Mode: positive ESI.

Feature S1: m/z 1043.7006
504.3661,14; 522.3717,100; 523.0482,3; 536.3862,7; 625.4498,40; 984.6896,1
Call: Ion formula C52H105N2O14P2+; adduct and structure open. A better scan would help confirm this. Much of the strong signal is not assigned to this ion. RT = 470 s

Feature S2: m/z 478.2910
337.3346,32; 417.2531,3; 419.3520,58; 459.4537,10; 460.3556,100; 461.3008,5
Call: Ion formula C23H45NO7P+; adduct and structure open. A better scan would help confirm this. RT = 434 s

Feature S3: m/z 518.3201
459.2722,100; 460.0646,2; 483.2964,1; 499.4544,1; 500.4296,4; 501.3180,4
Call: Best ion formula, uncertain: C24H50NNaO7P+. Estimated probability 0.62. RT = 448 s

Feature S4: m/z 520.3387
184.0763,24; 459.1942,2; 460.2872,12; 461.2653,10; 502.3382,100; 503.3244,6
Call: Best ion formula, uncertain: C26H51NO7P+. A better scan would help confirm this. Much of the strong signal is not assigned to this ion. RT = 433 s

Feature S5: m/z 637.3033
147.1167,1; 239.0467,1; 337.0231,6 C11H15O8P2+; 393.0856,16 C15H23O8P2+; 469.1170,4 C21H27O8P2+ (C12H24 lost); 525.1794,37 C25H35O8P2+ (C8H16 lost); 581.2415,100 C29H43O8P2+ (C4H8 lost); 637.3046,12 precursor
Call: Best ion formula, uncertain: C33H51O8P2+. This ion alone may not settle the call. Estimated probability 0.72. RT = 484 s

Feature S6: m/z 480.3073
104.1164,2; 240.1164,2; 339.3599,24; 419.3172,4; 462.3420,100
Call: Best ion formula, uncertain: C23H47NO7P+. A better scan would help confirm this. Much of the strong signal is not assigned to this ion. RT = 483 s

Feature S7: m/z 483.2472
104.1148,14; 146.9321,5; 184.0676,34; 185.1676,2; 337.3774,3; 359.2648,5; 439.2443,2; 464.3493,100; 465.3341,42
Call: Best ion formula, uncertain: C23H41NaO7P+. This ion alone may not settle the call. Much of the strong signal is not assigned to this ion. RT = 413 s

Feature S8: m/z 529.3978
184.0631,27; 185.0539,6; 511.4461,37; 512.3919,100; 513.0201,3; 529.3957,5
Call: Best ion formula, uncertain: C32H53N2O4+. A better scan would help confirm this. Much of the strong signal is not assigned to this ion. RT = 472 s

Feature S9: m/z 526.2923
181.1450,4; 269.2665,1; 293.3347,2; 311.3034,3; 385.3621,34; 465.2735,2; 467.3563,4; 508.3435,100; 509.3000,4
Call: Best ion formula, uncertain: C27H45NO7P+. A better scan would help confirm this. RT = 405 s

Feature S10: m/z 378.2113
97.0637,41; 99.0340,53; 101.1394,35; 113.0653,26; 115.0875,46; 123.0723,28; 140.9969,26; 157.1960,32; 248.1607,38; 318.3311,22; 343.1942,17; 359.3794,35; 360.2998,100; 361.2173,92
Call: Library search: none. No formula scored well. RT = 421 s

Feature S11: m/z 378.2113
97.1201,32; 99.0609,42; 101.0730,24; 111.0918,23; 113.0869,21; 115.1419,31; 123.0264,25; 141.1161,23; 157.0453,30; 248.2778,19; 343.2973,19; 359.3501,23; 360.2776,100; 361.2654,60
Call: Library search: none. No formula scored well. Fragments with one fitting formula: 111.0918 C6H11N2+. RT = 443 s

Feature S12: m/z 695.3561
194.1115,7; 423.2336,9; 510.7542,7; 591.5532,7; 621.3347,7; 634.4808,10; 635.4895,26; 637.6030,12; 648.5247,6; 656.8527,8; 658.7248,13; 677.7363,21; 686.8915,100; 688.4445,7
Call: Best ion formula, uncertain: C35H57N2O8P2+. This ion alone may not settle the call. Much of the strong signal is not assigned to this ion. RT = 485 s

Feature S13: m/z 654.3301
184.0734,19 C5H15NO4P+; 201.9604,3; 309.9243,3; 337.0212,4; 393.0851,12 C15H23O8P2+; 469.0887,5; 521.6686,3; 525.1841,19; 581.2410,100 C29H43O8P2+ (C4H11N lost); 615.7355,3; 631.0394,3; 637.3036,39 C33H51O8P2+ (NH3 lost); 639.3839,3; 654.3337,4 precursor
Call: Best ion formula, uncertain: C33H54NO8P2+. Estimated probability 0.58. RT = 475 s.
Possible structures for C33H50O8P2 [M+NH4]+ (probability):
- 33% CC(C)(C)c1ccc(OP2(=O)OCC3(CO2)COP(=O)(Oc2ccc(C(C)(C)C)cc2C(C)(C)C)OC3)c(C(C)(C)C)c1
- 67% none of these

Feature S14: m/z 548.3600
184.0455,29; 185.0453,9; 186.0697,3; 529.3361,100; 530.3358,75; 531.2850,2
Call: Best ion formula, uncertain: C28H53NO7P+. What was isolated is the M+2 isotope of that ion. RT = 441 s

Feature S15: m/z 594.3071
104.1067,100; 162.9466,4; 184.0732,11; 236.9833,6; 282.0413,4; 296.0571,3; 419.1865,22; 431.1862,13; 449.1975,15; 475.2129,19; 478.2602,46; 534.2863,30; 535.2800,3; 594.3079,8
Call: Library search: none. No formula scored well. Mass differences fit C2H4O2 to 534.2863. Fragments with one fitting formula: 104.1067 C5H14NO+. Commonly read as 104.1067 (choline), though other structures fit. RT = 460 s

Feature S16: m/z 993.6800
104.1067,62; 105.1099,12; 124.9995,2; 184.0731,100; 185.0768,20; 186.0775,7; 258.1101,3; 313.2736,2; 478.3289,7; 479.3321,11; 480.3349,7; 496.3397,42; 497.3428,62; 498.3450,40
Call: Best ion formula, uncertain: C48H101N2O14P2+. What was isolated is the M+2 isotope of that ion. Estimated probability 0.58. RT = 455 s

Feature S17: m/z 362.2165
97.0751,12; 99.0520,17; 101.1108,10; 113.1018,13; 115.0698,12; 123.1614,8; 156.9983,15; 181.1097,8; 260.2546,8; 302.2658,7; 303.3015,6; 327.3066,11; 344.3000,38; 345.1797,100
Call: Ion formula C17H32NO7+; adduct and structure open. A better scan would help confirm this. RT = 448 s

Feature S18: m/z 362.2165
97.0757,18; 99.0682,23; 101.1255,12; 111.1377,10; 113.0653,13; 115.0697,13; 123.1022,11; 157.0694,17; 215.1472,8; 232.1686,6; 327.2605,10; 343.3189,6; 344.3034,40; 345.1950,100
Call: Ion formula C17H32NO7+; adduct and structure open. A better scan would help confirm this. RT = 425 s

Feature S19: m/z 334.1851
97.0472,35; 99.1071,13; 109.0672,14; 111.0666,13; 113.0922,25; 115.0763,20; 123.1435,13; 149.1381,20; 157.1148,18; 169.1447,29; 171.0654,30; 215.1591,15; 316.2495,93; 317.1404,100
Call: Ion formula C15H28NO7+; adduct and structure open. A better scan would help confirm this. RT = 422 s

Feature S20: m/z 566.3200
104.1067,38 C5H14NO+; 146.9817,5 C2H5NaO4P+; 361.2733,1; 383.2556,2; 507.2473,100 C25H41NaO7P+ (C3H9N lost); 566.3212,11 precursor
Call: Probably LPC 20:4, C28H50NO7P, as [M+Na]+. Estimated probability 0.89. RT = 404 s

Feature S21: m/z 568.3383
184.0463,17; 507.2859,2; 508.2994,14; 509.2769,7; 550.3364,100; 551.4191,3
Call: Ion formula C30H51NO7P+; adduct and structure open. A better scan would help confirm this. Much of the strong signal is not assigned to this ion. RT = 403 s

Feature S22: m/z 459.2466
146.9816,24 C2H5NaO4P+; 176.9919,1; 313.2733,20 C19H37O3+ (C2H4NaO4P lost); 335.2552,1; 415.2215,3 C19H37NaO6P+ (C2H4O lost); 459.2477,100 precursor
Call: [M+Na]+ of C21H41O7P; a weak lead is C=COP(=O)(O)OCC(O)COC(=O)CCCCCCCCCCCCCCC or something close to it. Likely class: Glycerophospholipids. Estimated probability 0.51. RT = 459 s.
Possible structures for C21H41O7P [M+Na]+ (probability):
- 25% C=COP(=O)(O)OCC(O)COC(=O)CCCCCCCCCCCCCCC
- 10% CCCCCCCCCCCCCCCC(=O)OCC(O)COP1(=O)OCCO1 (in silico)
- 65% none of these

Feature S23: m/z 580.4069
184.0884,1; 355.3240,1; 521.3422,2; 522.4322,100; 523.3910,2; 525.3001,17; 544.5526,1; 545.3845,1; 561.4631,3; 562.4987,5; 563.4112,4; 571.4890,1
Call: Best ion formula, uncertain: C28H59N3O7P+. A better scan would help confirm this. Much of the strong signal is not assigned to this ion. RT = 471 s

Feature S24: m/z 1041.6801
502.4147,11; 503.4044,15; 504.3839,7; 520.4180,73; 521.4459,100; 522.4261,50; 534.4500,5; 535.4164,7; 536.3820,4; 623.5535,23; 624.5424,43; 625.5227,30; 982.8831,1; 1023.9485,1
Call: Best ion formula, uncertain: C52H101N2O14P2+. What was isolated is the M+2 isotope of that ion. RT = 416 s

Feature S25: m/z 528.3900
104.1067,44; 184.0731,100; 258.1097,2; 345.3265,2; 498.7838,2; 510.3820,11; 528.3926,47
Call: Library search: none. Tentative formulas, best first: C28H55N3O4P+ (score 0.09, explains 88%). Fragments with one fitting formula: 104.1067 C5H14NO+. Commonly read as 104.1067 (choline), though other structures fit. RT = 465 s

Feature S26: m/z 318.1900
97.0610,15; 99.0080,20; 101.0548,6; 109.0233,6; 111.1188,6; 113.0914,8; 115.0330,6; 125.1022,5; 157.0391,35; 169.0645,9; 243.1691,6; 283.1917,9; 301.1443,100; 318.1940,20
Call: Ion formula C15H28NO6+; adduct and structure open. A better scan would help confirm this. Much of the strong signal is not assigned to this ion. RT = 445 s

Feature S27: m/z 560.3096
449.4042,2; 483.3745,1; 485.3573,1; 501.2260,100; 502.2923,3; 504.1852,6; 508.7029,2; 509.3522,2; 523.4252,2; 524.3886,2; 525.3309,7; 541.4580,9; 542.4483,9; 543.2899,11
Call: Ion formula C26H52KNO7P+; adduct and structure open. A better scan would help confirm this. RT = 474 s

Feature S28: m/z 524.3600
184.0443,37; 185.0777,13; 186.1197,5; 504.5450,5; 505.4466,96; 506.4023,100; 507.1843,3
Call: Best ion formula, uncertain: C26H53NO7P+. What was isolated is the M+2 isotope of that ion. RT = 467 s

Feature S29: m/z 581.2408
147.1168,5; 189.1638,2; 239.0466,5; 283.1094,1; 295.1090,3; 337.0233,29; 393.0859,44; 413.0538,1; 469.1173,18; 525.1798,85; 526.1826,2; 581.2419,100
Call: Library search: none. Tentative formulas, best first: C29H43O8P2+ (score 0.18, explains 96%). Mass differences fit C4H8 to 525.1798. Fragments with one fitting formula: 147.1168 C11H15+. RT = 478 s

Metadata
Instrument: LTQ Velos ETD
Run type: pooled QC
Method: LC-MS/MS lipidomics, positive mode
Dataset: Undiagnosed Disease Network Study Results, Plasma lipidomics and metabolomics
